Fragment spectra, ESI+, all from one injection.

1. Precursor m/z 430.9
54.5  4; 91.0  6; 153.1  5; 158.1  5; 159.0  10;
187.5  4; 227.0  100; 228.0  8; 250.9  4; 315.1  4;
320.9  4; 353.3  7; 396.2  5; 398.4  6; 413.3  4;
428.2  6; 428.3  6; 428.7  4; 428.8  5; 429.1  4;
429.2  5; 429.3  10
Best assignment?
Likely inorganic or metal-containing ion. A better scan would help confirm this. Estimated probability 0.68. Elutes at 6.5 min.

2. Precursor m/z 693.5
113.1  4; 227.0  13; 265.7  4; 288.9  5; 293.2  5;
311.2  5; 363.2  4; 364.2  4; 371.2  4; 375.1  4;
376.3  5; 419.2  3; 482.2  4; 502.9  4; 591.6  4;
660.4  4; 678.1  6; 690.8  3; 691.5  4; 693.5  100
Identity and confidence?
Tentative composition C36H67O12+. The selected precursor is its M+2 isotope peak. Elutes at 5.9 min.

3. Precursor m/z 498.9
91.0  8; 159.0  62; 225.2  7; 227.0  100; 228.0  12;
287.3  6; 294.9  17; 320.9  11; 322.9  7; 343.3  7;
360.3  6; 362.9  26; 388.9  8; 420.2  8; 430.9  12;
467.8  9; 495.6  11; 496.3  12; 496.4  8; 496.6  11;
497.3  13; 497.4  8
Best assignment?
Likely inorganic or metal-containing ion. A better scan would help confirm this. Estimated probability 0.70. Elutes at 7.5 min.

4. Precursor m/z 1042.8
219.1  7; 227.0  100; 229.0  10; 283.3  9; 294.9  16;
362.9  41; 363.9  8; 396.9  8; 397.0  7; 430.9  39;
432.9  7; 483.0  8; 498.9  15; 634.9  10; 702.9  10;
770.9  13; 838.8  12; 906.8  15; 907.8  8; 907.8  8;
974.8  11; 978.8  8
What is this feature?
Tentative composition C64H109NNaO8+. Another ion of the same compound would help confirm this. Elutes at 8.5 min.

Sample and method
Organism or sample type: Cyanobacteria
Instrument: maXis
Preparation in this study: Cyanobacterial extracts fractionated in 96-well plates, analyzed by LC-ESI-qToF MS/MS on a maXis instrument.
Sample metadata: method: LC-ESI-qToF MS/MS, maXis
Study: Cyanobacteria
